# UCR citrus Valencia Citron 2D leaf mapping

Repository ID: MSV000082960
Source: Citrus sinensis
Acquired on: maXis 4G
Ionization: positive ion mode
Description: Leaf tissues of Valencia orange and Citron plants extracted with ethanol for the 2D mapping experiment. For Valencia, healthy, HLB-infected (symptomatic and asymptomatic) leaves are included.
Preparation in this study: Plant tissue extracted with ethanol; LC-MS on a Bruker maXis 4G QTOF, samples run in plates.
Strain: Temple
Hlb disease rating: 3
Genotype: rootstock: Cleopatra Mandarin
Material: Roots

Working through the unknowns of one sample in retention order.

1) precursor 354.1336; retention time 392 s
153.0885 16
217.0350 22 C11H7NO4+•
242.0419 29 C13H8NO4+ (C7H12O lost)
243.0528 17
251.9183 16
255.0899 16
256.9612 21
260.0577 24
278.3015 24
282.0725 19 C16H12NO4+ (C4H8O lost)
282.0997 15
284.0550 135 C15H10NO5+ (C5H10 lost)
296.0533 31 C16H10NO5+ (C4H10 lost)
298.0691 54 C16H12NO5+ (C4H8 lost)
304.1884 21
309.1775 36
310.0655 25
310.1784 24
311.0902 15 C18H15O5+ (C2H5N lost)
318.9043 21
321.9183 16
322.1057 33 C19H16NO4+ (CH4O lost)
324.0847 134 C18H14NO5+ (C2H6 lost)
325.0924 44 C18H15NO5+•
327.1803 17
331.0394 20
332.1043 20
332.8706 21
338.1000 85 C19H16NO5+ (CH4 lost)
339.0729 19
339.1098 85 C19H17NO5+•
340.1113 27
347.9152 19
349.0620 42
352.1167 19
354.1318 999 C20H20NO5+ precursor
Interpretation: Ion formula probably C20H20NO5+. This scan alone may not settle the call. Estimated probability 0.77.

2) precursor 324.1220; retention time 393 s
183.0096 17
186.0548 23
198.0916 12
205.0822 14
243.0552 13
256.0576 27 C14H10NO4+ (C5H8 lost)
259.1015 12
263.0909 27
265.0883 12
266.0786 44 C16H12NO3+ (C3H6O lost)
267.0833 15
268.0582 55 C15H10NO4+ (C4H8 lost)
269.0621 18
270.1161 12
281.0545 22
281.0744 26
282.0742 34 C16H12NO4+ (C3H6 lost)
292.0921 14
294.0738 280 C17H12NO4+ (C2H6 lost)
295.0771 124
299.9058 14
305.2308 16
307.1206 15
308.0884 33 C18H14NO4+ (CH4 lost)
309.1032 25
324.1207 999 C19H18NO4+ precursor
Interpretation: Ion formula C19H18NO4+; adduct and structure open. This scan alone may not settle the call. Estimated probability 0.95.

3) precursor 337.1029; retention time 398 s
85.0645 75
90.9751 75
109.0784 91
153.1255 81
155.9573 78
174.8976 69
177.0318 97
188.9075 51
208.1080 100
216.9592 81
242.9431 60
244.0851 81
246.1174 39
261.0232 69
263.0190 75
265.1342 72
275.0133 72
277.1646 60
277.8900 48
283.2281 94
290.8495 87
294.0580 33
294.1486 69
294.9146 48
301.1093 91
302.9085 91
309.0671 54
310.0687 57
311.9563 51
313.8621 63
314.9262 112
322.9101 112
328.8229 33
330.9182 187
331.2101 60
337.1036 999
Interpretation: Ion formula probably C18H18NaO5+. This scan alone may not settle the call.

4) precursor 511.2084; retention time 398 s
259.0873 65
267.0963 999 C15H16NaO3+
268.1051 161 C15H17NaO3+•
281.0786 57 C17H13O4+
285.1115 364 C17H17O4+
286.0861 42
286.1152 42
Interpretation: Ion formula probably C30H32NaO6+. This scan alone may not settle the call. Estimated probability 0.72.

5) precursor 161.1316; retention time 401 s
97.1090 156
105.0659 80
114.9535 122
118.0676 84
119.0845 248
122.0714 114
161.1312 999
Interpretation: Ion formula probably C12H17+.

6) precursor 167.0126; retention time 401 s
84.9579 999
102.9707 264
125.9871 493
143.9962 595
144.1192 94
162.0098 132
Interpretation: Likely inorganic or metal-containing ion. Estimated probability 0.80.

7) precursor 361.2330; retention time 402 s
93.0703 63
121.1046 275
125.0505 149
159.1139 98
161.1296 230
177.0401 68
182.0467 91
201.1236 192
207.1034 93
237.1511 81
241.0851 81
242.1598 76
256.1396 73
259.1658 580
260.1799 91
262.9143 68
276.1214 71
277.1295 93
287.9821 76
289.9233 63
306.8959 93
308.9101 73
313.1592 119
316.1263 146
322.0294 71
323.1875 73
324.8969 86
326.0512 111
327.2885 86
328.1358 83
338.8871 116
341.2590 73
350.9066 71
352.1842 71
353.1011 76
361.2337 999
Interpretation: Ion formula probably C20H34NaO4+.

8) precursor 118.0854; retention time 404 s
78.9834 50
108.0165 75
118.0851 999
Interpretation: Ion formula C5H12NO2+; adduct and structure open.
